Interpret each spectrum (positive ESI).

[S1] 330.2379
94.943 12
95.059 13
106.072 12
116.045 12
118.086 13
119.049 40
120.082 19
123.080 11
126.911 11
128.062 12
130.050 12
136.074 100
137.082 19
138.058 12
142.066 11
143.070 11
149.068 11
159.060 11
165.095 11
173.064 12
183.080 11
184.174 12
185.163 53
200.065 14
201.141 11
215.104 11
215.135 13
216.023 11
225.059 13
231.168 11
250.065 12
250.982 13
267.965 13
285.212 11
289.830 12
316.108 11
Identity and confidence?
Best ion formula, uncertain: C16H32N3O4+. A better scan would help confirm this. Estimated probability 0.69. RT 3.1 min.
Chance of each structure for C16H31N3O4 [M+H]+: Val-Val-Ile, CCC(C)C(NC(=O)C(NC(=O)C(N)C(C)C)C(C)C)C(=O)O: 14%; not listed: 86%
Fragment ions: 95.059 C5H7N2+; 116.045 C3H6N3O2+; 118.086 C5H12NO2+; 119.049 C8H7O+; 120.082 C8H10N+; 123.080 C8H11O+; 130.050 C5H8NO3+; 136.074 C8H10NO+ (loss of C8H22N2O3); 142.066 C10H8N+ (loss of C6H24N2O4); 143.070 C7H11O3+ (loss of C9H21N3O); 149.068 C8H9N2O+ (loss of C8H23NO3); 185.163 C10H21N2O+ (loss of C6H11NO3); 215.104 C9H15N2O4+ (loss of C7H17N); 231.168 C11H23N2O3+ (loss of C5H9NO)

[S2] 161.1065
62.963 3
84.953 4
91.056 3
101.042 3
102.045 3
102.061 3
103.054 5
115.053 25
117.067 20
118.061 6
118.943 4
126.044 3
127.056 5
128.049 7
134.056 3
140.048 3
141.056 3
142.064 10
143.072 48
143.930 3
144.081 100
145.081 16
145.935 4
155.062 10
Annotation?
Likely Tryptamine, NCCc1c[nH]c2ccccc12 (C10H12N2, [M+H]+). Estimated probability 0.81. RT 1.4 min.
Chance of each structure for C10H12N2 [M+H]+: Tryptamine, NCCc1c[nH]c2ccccc12: 81%; not listed: 19%
Fragment ions: 103.054 C8H7+ (loss of C2H6N2); 115.053 C9H7+ (loss of CH6N2); 144.081 C10H10N+ (loss of NH3)

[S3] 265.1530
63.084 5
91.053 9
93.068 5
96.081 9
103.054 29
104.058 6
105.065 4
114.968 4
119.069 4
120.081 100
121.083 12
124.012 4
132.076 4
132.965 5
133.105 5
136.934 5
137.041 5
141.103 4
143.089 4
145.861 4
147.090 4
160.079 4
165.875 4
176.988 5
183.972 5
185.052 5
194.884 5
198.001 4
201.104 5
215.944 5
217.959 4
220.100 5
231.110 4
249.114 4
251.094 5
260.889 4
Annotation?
C14H21N2O3+; most likely C14H20N2O3 as [M+H]+. No structure assigned. Estimated probability 0.85. RT 1.8 min.
Fragment ions: 91.053 C7H7+ (loss of C7H14N2O3); 93.068 C7H9+ (loss of C7H12N2O3); 96.081 C6H10N+ (loss of C8H11NO3); 103.054 C8H7+ (loss of C6H14N2O3); 105.065 C3H9N2O2+ (loss of C11H12O); 120.081 C8H10N+ (loss of C6H11NO3); 147.090 C9H11N2+ (loss of C5H10O3); 231.110 C13H15N2O2+ (loss of CH6O)

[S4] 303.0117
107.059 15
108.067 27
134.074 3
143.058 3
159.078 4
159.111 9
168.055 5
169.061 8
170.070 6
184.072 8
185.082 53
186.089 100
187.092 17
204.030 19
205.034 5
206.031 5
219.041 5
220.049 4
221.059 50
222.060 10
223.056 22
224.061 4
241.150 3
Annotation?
Losses from the precursor: SO3 to 223.056. Formula candidates: C12H13Cl2N2OS+ (score 0.20, explains 65%). RT 0.9 min.

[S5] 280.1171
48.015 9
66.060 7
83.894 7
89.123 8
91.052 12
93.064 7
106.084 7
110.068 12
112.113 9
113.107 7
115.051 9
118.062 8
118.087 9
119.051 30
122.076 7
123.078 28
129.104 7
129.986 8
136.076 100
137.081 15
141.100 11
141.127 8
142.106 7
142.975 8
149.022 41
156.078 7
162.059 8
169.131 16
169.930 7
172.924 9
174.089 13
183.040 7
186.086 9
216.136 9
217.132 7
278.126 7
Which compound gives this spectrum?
Best ion formula, uncertain: C14H18NO5+. Estimated probability 0.54. RT 0.7 min.
Chance of each structure for C14H17NO5 [M+H]+: CC(=O)NCCc1ccc(OC(C)=O)c(OC(C)=O)c1: 15%; not listed: 85%
Fragment ions: 91.052 C7H7+ (loss of C7H11NO5); 106.084 C4H12NO2+ (loss of C10H6O3); 112.113 C7H14N+ (loss of C7H4O5); 118.087 C5H12NO2+ (loss of C9H6O3); 123.078 C8H11O+ (loss of C6H7NO4); 136.076 C8H10NO+ (loss of C6H8O4); 149.022 C8H5O3+ (loss of C6H13NO2); 156.078 C11H10N+ (loss of C3H8O5); 174.089 C11H12NO+ (loss of C3H6O4)

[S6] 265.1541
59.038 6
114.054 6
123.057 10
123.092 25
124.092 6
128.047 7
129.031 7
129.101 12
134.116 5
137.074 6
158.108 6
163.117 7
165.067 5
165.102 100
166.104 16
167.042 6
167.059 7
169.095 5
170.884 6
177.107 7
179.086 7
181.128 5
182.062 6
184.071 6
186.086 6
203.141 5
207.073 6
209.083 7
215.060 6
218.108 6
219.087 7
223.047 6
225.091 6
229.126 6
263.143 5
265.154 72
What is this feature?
C14H21N2O3+; most likely C14H20N2O3 as [M+H]+. No structure assigned. A better scan would help confirm this. Estimated probability 0.71. RT 0.8 min.
Fragment ions: 114.054 C5H8NO2+ (loss of C9H13NO); 123.092 C7H11N2+ (loss of C7H10O3); 129.031 C9H5O+ (loss of C5H16N2O2); 129.101 C6H13N2O+ (loss of C8H8O2); 134.116 C6H16NO2+ (loss of C8H5NO); 165.067 C8H9N2O2+ (loss of C6H12O); 165.102 C9H13N2O+ (loss of C5H8O2); 167.059 C11H7N2+ (loss of C3H14O3); 169.095 C8H13N2O2+ (loss of C6H8O); 265.154 C14H21N2O3+ (precursor)

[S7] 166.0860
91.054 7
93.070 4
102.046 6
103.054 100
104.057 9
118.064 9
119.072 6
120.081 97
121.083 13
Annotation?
[M+H]+ of C9H11NO2; best candidate, uncertain: Phenylalanine, NC(Cc1ccccc1)C(=O)O. Estimated probability 0.67. RT 0.5 min.
Chance of each structure for C9H11NO2 [M+H]+: Phenylalanine, NC(Cc1ccccc1)C(=O)O: 67%; not listed: 33%
Fragment ions: 91.054 C7H7+ (loss of C2H5NO2); 93.070 C7H9+ (loss of C2H3NO2); 103.054 C8H7+ (loss of CH5NO2); 118.064 C8H8N+ (loss of CH4O2); 120.081 C8H10N+ (loss of CH2O2)

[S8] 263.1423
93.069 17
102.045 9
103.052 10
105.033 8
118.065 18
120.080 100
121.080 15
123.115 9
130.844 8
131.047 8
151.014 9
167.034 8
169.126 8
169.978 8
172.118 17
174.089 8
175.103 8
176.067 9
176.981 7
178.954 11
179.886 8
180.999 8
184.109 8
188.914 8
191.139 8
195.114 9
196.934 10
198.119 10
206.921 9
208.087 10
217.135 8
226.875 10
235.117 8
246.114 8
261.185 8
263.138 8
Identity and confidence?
Formula candidates: C11H23N2O3S+ (score 0.65, explains 66%). Top candidate: [M+H]+ of C11H22N2O3S. Assuming C11H23N2O3S+: fragments: 246.114 C11H20NO3S+, 217.135 C10H21N2OS+, 191.139 C8H19N2O3+, 123.115 C9H15+, 120.080 C8H10N+, 118.065 C8H8N+, 105.033 C7H5O+, 103.052 C8H7+, 93.069 C7H9+. RT 1.7 min.

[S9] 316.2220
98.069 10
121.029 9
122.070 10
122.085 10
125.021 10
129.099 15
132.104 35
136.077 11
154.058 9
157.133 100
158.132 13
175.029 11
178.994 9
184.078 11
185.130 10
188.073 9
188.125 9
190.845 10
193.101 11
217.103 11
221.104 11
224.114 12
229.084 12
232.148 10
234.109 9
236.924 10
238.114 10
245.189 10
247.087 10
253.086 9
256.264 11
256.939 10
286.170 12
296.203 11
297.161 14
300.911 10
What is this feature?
Best ion formula, uncertain: C15H30N3O4+. A better scan would help confirm this. Much of the strong signal is not assigned to this ion. RT 3.5 min.

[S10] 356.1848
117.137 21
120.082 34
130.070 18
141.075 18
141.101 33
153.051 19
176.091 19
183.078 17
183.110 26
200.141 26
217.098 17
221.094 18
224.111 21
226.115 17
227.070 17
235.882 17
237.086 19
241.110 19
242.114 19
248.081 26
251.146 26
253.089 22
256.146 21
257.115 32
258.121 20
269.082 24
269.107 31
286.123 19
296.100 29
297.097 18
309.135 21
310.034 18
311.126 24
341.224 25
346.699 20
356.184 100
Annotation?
Best ion formula, uncertain: C21H26NO4+. RT 3.3 min.

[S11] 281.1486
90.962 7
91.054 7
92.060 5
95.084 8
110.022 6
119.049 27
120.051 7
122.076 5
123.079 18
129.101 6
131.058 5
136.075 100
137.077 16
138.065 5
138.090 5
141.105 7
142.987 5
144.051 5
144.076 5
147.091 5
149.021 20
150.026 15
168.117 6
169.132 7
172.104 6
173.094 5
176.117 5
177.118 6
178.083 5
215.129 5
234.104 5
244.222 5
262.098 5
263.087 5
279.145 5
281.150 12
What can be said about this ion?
C14H21N2O4+; most likely C14H20N2O4 as [M+H]+. No structure assigned. Estimated probability 0.80. RT 0.7 min.
Chance of each structure for C14H20N2O4 [M+H]+: Tyrosyl-Valine, CC(C)C(NC(=O)C(N)Cc1ccc(O)cc1)C(=O)O: 9%; CCCC(NC(=O)C(N)Cc1ccc(O)cc1)C(=O)O (in silico): 3%; not listed: 88%
Fragment ions: 91.054 C7H7+ (loss of C7H14N2O4); 95.084 C7H11+ (loss of C7H10N2O4); 110.022 C5H4NO2+ (loss of C9H17NO2); 119.049 C8H7O+ (loss of C6H14N2O3); 123.079 C8H11O+ (loss of C6H10N2O3); 129.101 C6H13N2O+ (loss of C8H8O3); 136.075 C8H10NO+ (loss of C6H11NO3); 138.090 C8H12NO+ (loss of C6H9NO3); 147.091 C9H11N2+ (loss of C5H10O4); 149.021 C8H5O3+ (loss of C6H16N2O); 169.132 C9H17N2O+ (loss of C5H4O3); 173.094 C12H13O+ (loss of C2H8N2O3)

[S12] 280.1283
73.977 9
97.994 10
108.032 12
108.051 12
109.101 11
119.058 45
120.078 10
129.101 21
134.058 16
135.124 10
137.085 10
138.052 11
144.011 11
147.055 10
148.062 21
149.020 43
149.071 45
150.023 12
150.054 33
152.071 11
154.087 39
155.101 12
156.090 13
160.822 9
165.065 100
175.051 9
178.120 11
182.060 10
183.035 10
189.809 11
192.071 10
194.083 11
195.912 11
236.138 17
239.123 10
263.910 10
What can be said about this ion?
Best ion formula, uncertain: C13H18N3O4+. A better scan would help confirm this. Estimated probability 0.90. RT 2.7 min.
Chance of each structure for C13H17N3O4 [M+H]+: Cc1ncc(CO)c(C=NN2CCCC2C(=O)O)c1O (in silico): 10%; not listed: 90%
Fragment ions: 109.101 C8H13+ (loss of C5H5N3O4); 119.058 C7H7N2+ (loss of C6H11NO4); 129.101 C6H13N2O+ (loss of C7H5NO3); 134.058 C8H8NO+ (loss of C5H10N2O3); 147.055 C8H7N2O+ (loss of C5H11NO3); 149.071 C8H9N2O+ (loss of C5H9NO3); 150.054 C8H8NO2+ (loss of C5H10N2O2); 152.071 C8H10NO2+ (loss of C5H8N2O2); 154.087 C8H12NO2+ (loss of C5H6N2O2); 165.065 C8H9N2O2+ (loss of C5H9NO2); 175.051 C9H7N2O2+ (loss of C4H11NO2); 178.120 C11H16NO+ (loss of C2H2N2O3); 182.060 C12H8NO+ (loss of CH10N2O3); 236.138 C12H18N3O2+ (loss of CO2)

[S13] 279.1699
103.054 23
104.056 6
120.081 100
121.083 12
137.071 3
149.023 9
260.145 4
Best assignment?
[M+H]+ of C15H22N2O3; a weak lead is 2-[[(2S)-2-amino-3-phenylpropanoyl]amino]hexanoic acid, CCCCC(NC(=O)C(N)Cc1ccccc1)C(=O)O or something close to it. Likely class: Carboxylic acids and derivatives. Estimated probability 0.52. RT 3.1 min.
Fragment ions: 103.054 C8H7+ (loss of C7H16N2O3); 120.081 C8H10N+ (loss of C7H13NO3); 149.023 C8H5O3+ (loss of C7H18N2)

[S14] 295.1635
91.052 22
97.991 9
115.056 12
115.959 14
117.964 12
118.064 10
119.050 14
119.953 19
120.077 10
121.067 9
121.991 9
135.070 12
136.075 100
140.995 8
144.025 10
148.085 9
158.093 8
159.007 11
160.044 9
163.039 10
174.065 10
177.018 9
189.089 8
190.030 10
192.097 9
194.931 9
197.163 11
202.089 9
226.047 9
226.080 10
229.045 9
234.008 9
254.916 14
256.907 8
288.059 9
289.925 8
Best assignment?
C15H23N2O4+; most likely C15H22N2O4 as [M+H]+. No structure assigned. Likely class: Carboxylic acids and derivatives. A better scan would help confirm this. Estimated probability 0.89. RT 2.5 min.
Fragment ions: 91.052 C2H7N2O2+; 115.056 C9H7+ (loss of C6H16N2O4); 118.064 C8H8N+ (loss of C7H15NO4); 119.050 C8H7O+ (loss of C7H16N2O3); 136.075 C8H10NO+ (loss of C7H13NO3); 163.039 C9H7O3+ (loss of C6H16N2O); 189.089 C12H13O2+ (loss of C3H10N2O2); 197.163 C11H21N2O+ (loss of C4H2O3)

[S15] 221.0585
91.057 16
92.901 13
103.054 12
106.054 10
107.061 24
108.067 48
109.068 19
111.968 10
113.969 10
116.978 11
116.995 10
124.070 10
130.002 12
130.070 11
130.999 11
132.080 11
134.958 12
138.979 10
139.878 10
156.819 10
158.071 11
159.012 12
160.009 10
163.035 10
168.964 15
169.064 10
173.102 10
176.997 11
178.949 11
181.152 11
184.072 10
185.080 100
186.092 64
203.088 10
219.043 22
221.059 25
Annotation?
Ion formula C10H10ClN4+; adduct and structure open. A better scan would help confirm this. RT 0.8 min.

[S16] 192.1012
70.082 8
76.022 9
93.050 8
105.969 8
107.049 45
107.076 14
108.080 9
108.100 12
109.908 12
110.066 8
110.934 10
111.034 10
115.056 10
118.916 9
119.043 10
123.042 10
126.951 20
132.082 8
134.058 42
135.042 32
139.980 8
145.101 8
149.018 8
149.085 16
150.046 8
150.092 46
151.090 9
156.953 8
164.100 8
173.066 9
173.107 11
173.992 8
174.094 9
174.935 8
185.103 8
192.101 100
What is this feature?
Ion formula C11H14NO2+; adduct and structure open. RT 2.6 min.

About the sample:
Source: Homo sapiens
Mass spectrometer: maXis
Study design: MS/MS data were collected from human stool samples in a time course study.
Material: stool
Method: maXis instrument, MS/MS
Data set: Human Stool Study from Human Stool
